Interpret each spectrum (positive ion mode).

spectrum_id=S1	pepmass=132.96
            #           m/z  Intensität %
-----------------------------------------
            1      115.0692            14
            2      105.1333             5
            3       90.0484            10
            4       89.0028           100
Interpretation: Likely inorganic or metal-containing ion. This scan alone may not settle the call. (p = 0.78). It comes off at 4.4 min.

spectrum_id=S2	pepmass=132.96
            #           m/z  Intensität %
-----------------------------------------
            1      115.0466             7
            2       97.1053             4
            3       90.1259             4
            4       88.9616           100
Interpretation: Likely inorganic or metal-containing ion. This scan alone may not settle the call. (p = 0.78). It comes off at 4.4 min.

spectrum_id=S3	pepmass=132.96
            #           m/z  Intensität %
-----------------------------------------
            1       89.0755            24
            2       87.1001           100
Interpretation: Likely inorganic or metal-containing ion. This scan alone may not settle the call. (p = 0.78). It comes off at 4.2 min.

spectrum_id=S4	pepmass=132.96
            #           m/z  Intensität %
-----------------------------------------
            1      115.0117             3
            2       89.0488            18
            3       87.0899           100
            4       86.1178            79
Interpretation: Likely inorganic or metal-containing ion. This scan alone may not settle the call. (p = 0.78). It comes off at 4.2 min.

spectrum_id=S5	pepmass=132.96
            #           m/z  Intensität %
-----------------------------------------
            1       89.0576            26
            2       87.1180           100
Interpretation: Likely inorganic or metal-containing ion. This scan alone may not settle the call. (p = 0.78). It comes off at 4.2 min.

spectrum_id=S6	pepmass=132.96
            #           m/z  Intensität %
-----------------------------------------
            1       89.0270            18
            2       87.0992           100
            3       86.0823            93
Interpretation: Likely inorganic or metal-containing ion. This scan alone may not settle the call. (p = 0.78). It comes off at 4.5 min.

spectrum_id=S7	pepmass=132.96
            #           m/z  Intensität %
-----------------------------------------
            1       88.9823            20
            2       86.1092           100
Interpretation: Likely inorganic or metal-containing ion. This scan alone may not settle the call. (p = 0.78). It comes off at 4.5 min.

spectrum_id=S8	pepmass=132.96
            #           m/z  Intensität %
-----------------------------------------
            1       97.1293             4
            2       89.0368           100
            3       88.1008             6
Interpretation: Likely inorganic or metal-containing ion. This scan alone may not settle the call. (p = 0.78). It comes off at 4.4 min.

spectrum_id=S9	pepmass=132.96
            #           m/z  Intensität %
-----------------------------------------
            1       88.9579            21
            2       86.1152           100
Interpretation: Likely inorganic or metal-containing ion. This scan alone may not settle the call. (p = 0.78). It comes off at 4.2 min.

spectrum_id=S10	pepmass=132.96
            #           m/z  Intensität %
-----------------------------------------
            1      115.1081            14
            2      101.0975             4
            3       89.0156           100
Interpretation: Likely inorganic or metal-containing ion. This scan alone may not settle the call. (p = 0.78). It comes off at 4.2 min.

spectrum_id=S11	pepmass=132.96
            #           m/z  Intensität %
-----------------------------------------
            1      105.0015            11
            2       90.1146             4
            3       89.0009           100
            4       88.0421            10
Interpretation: Likely inorganic or metal-containing ion. This scan alone may not settle the call. (p = 0.78). It comes off at 4.2 min.

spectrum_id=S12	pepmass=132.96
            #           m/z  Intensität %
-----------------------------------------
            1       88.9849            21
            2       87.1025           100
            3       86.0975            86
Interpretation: Likely inorganic or metal-containing ion. This scan alone may not settle the call. (p = 0.78). It comes off at 4.1 min.

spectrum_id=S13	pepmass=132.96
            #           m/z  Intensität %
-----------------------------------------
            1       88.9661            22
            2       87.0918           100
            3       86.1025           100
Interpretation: Likely inorganic or metal-containing ion. This scan alone may not settle the call. (p = 0.78). It comes off at 4.3 min.

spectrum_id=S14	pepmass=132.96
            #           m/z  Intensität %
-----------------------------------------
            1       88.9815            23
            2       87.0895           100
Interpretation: Likely inorganic or metal-containing ion. This scan alone may not settle the call. (p = 0.78). It comes off at 4.3 min.

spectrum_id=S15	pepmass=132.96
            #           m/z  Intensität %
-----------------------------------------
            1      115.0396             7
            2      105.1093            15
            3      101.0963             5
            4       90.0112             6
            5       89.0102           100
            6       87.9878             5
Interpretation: Likely inorganic or metal-containing ion. This scan alone may not settle the call. (p = 0.78). It comes off at 4.4 min.

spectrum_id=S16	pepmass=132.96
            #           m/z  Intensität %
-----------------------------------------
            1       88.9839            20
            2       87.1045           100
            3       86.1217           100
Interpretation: Likely inorganic or metal-containing ion. This scan alone may not settle the call. (p = 0.78). It comes off at 4.3 min.

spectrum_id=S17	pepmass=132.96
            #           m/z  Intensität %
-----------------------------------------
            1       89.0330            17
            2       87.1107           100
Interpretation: Likely inorganic or metal-containing ion. This scan alone may not settle the call. (p = 0.78). It comes off at 4.3 min.

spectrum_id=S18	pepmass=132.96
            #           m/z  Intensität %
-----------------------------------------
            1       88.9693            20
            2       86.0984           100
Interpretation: Likely inorganic or metal-containing ion. This scan alone may not settle the call. (p = 0.78). It comes off at 4.4 min.

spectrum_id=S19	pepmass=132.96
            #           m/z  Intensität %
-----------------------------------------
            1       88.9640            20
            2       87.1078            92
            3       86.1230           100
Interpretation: Likely inorganic or metal-containing ion. This scan alone may not settle the call. (p = 0.78). It comes off at 4.4 min.

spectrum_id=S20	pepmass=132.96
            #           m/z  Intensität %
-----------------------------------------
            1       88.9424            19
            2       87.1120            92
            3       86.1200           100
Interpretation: Likely inorganic or metal-containing ion. This scan alone may not settle the call. (p = 0.78). It comes off at 4.3 min.

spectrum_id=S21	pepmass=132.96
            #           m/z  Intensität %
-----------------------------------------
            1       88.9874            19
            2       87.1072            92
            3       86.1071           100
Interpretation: Likely inorganic or metal-containing ion. This scan alone may not settle the call. (p = 0.78). It comes off at 4.3 min.

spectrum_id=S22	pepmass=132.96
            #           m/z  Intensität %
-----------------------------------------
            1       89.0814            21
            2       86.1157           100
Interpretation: Likely inorganic or metal-containing ion. This scan alone may not settle the call. (p = 0.78). It comes off at 4.2 min.

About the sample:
Instrument: LTQ Orbitrap Velos (Thermo Scientific)
Preparation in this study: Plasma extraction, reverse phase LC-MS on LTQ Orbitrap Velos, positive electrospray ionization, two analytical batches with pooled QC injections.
Sample: run type: pooled QC
Study: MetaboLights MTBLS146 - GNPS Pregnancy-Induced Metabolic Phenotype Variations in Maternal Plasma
Keywords: Homo sapiens
